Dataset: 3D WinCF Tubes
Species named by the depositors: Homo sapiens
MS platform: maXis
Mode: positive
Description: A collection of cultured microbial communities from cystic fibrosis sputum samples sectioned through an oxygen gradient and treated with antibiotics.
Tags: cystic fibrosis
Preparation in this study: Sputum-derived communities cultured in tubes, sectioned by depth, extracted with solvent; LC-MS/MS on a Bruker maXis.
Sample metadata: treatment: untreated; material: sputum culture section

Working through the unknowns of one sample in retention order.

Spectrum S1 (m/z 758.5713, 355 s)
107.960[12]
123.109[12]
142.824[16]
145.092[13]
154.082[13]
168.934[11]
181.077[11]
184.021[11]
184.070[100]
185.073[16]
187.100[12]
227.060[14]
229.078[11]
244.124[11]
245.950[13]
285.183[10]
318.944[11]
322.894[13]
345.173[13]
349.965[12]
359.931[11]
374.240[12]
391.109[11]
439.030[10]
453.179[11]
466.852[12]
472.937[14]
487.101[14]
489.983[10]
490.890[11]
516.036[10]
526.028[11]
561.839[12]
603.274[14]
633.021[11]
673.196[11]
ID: Ion formula probably C42H81NO8P+. Some main peaks are unassigned, so the spectrum may be mixed.

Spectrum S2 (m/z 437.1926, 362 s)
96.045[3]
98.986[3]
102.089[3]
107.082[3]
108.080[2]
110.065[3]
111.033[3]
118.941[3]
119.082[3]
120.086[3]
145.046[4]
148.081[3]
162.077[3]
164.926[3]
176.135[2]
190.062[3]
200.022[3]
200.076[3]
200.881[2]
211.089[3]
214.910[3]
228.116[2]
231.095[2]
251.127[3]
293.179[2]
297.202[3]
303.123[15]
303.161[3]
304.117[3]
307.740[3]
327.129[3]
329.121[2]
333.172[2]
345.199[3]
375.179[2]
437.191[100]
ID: Ion formula probably C24H30NaO6+. A better scan would help confirm this.

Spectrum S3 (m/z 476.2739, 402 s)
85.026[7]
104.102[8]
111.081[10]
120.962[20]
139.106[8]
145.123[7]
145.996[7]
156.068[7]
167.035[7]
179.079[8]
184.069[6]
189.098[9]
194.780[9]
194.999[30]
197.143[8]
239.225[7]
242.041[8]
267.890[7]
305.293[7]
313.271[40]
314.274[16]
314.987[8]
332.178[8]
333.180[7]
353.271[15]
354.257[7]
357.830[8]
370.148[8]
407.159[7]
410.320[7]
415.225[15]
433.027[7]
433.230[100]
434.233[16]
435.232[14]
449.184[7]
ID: Probably LPE 16:0, C21H44NO7P, as [M+Na]+. Estimated probability 0.82.
Fragment ions: 85.026 C2H6NaO2+ | 111.081 C7H11O+ | 145.123 C8H17O2+ | 145.996 C2H6NNaO3P+ | 313.271 C19H37O3+ | 433.230 C19H39NaO7P+ (loss of C2H5N)

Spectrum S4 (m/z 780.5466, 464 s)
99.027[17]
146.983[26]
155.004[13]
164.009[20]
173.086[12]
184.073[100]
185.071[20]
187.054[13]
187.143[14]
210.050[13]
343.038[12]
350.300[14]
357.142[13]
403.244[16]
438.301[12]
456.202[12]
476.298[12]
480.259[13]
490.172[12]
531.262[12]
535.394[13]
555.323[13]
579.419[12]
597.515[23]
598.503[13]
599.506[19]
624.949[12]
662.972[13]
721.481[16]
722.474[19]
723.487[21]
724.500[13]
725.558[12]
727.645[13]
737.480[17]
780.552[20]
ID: A weak lead: PC 36:5, C44H78NO8P, [M+H]+. A better scan would help confirm this. Estimated probability 0.59.
Fragment ions: 146.983 C4H4O4P+ | 164.009 C4H7NO4P+ | 210.050 C6H13NO5P+ | 357.142 C17H26O6P+ | 721.481 C41H70O8P+ (loss of C3H9N) | 722.474 C40H69NO8P+ (loss of C4H10) | 780.552 C44H79NO8P+ precursor

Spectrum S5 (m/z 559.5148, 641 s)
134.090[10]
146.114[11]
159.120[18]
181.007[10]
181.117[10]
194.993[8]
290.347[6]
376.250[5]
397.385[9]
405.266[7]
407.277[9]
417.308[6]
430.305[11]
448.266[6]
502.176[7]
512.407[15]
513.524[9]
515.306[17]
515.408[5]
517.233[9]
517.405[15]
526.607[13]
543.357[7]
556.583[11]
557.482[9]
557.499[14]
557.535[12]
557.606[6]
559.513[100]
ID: Ion formula probably C34H68N2NaO2+. Another ion of the same compound would help confirm this.

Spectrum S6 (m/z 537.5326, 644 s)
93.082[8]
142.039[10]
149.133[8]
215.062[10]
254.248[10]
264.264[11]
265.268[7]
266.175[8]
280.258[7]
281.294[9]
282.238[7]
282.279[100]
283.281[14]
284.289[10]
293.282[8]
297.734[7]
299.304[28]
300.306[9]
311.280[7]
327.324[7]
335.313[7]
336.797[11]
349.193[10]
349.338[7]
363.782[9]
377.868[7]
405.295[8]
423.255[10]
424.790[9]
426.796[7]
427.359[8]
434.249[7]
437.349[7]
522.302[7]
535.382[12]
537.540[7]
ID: C34H69N2O2+; most likely C34H68N2O2 as [M+H]+. No structure assigned. A better scan would help confirm this. Estimated probability 0.72.
Fragment ions: 149.133 C11H17+ | 254.248 C16H32NO+ | 281.294 C18H37N2+ | 282.279 C18H36NO+ | 293.282 C20H37O+ | 299.304 C18H39N2O+ | 327.324 C21H43O2+
Ranked candidates for C34H68N2O2 [M+H]+: 22% N-[2-(hexadecanoylamino)ethyl]hexadecanamide, CCCCCCCCCCCCCCCC(=O)NCCNC(=O)CCCCCCCCCCCCCCC | 3% 2-hexyl-N-[2-(2-hexyldecanoylamino)ethyl]decanamide, CCCCCCCCC(CCCCCC)C(=O)NCCNC(=O)C(CCCCCC)CCCCCCCC | 75% other

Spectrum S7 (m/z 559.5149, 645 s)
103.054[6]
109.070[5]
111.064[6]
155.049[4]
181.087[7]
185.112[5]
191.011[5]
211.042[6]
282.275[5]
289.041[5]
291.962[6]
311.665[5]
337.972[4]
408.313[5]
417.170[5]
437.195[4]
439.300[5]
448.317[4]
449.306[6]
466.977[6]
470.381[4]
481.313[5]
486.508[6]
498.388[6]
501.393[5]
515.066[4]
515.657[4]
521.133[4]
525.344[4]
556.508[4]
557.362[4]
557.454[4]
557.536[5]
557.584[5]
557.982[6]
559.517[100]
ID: Ion formula probably C34H68N2NaO2+. Another ion of the same compound would help confirm this.

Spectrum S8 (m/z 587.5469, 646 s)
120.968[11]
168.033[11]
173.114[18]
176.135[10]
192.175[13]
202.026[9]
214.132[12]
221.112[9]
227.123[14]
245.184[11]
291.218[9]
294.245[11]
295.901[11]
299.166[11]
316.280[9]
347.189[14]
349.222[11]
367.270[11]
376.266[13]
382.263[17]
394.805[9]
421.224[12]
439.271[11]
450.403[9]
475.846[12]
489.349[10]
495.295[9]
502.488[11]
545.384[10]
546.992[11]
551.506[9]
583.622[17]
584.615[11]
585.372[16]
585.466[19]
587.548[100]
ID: Composition C36H72N2NaO2+; not identified further. Another ion of the same compound would help confirm this. Some main peaks are unassigned, so the spectrum may be mixed.

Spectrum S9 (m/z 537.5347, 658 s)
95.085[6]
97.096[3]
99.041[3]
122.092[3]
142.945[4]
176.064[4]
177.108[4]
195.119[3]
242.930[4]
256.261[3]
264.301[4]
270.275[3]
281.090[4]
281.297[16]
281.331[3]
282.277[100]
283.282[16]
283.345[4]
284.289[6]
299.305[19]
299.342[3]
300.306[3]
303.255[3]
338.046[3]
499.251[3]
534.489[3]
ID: Tentatively N-[2-(hexadecanoylamino)ethyl]hexadecanamide, CCCCCCCCCCCCCCCC(=O)NCCNC(=O)CCCCCCCCCCCCCCC or a related isomer (C34H68N2O2, [M+H]+). Estimated probability 0.68.
Fragment ions: 95.085 C7H11+ | 282.277 C18H36NO+ | 299.305 C18H39N2O+
Ranked candidates for C34H68N2O2 [M+H]+: 68% N-[2-(hexadecanoylamino)ethyl]hexadecanamide, CCCCCCCCCCCCCCCC(=O)NCCNC(=O)CCCCCCCCCCCCCCC | 32% other

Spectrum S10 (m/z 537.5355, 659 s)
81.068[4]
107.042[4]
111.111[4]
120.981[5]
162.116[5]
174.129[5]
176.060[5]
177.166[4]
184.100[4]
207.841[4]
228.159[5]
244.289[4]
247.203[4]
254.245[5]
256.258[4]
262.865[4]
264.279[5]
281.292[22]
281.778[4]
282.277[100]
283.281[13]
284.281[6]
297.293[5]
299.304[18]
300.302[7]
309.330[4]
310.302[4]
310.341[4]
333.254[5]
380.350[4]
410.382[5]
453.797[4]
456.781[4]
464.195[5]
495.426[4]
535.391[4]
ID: Tentatively N-[2-(hexadecanoylamino)ethyl]hexadecanamide, CCCCCCCCCCCCCCCC(=O)NCCNC(=O)CCCCCCCCCCCCCCC or a related isomer (C34H68N2O2, [M+H]+). Estimated probability 0.61.
Fragment ions: 174.129 C12H16N+ | 254.245 C16H32NO+ | 281.292 C18H37N2+ | 282.277 C18H36NO+ | 299.304 C18H39N2O+
Ranked candidates for C34H68N2O2 [M+H]+: 61% N-[2-(hexadecanoylamino)ethyl]hexadecanamide, CCCCCCCCCCCCCCCC(=O)NCCNC(=O)CCCCCCCCCCCCCCC | 39% other

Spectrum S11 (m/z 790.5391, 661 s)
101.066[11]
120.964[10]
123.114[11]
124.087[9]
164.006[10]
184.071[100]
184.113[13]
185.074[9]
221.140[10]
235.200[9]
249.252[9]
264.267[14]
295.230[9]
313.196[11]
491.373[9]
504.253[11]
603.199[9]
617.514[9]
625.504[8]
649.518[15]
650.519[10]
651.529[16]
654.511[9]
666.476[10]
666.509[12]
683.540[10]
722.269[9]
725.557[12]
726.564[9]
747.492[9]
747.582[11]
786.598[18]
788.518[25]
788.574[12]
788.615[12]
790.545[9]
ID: Ion formula probably C45H77NO8P+.

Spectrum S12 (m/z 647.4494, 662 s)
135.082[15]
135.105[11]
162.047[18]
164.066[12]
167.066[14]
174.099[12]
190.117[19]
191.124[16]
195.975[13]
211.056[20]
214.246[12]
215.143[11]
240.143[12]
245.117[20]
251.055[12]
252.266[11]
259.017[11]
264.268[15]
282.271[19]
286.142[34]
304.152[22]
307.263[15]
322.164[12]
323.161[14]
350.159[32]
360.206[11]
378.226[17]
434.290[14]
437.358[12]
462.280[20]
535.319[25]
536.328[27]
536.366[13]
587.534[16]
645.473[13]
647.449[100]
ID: Ion formula probably C36H64NaO8+. Another ion of the same compound would help confirm this.

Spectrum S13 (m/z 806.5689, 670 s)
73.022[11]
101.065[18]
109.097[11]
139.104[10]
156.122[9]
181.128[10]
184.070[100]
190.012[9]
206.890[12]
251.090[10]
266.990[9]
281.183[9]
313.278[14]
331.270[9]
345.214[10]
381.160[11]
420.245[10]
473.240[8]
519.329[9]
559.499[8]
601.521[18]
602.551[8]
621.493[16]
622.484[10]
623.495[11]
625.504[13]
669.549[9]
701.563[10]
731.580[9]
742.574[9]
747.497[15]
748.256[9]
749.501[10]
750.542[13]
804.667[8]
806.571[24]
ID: Ion formula probably C46H81NO8P+.

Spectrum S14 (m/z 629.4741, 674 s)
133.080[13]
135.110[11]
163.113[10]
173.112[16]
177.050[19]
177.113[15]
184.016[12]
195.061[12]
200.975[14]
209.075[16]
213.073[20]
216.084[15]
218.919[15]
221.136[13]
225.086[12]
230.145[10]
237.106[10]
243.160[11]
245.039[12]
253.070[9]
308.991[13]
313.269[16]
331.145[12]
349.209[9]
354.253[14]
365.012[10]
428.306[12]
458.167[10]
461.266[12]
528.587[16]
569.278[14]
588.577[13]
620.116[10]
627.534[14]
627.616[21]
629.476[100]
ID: Ion formula probably C37H66NaO6+. Another ion of the same compound would help confirm this.

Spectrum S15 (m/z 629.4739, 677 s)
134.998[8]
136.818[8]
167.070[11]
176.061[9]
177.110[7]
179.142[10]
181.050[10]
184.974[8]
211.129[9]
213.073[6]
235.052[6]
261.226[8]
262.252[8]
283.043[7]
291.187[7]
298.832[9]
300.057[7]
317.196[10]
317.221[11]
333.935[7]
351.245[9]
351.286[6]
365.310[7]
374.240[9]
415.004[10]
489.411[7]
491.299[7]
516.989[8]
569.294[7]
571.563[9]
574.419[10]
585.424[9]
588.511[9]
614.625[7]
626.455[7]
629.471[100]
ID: Ion formula probably C37H66NaO6+. Another ion of the same compound would help confirm this.

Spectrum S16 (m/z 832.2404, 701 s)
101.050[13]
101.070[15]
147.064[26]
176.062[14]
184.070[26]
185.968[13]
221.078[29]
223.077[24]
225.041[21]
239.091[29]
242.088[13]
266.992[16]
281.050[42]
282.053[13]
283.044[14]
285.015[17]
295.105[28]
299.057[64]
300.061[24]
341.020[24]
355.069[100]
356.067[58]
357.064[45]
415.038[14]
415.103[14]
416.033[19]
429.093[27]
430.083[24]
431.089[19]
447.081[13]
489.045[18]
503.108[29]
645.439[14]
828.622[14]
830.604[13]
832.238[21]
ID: Low-mass fragments fit 101.070 C4H9N2O+.
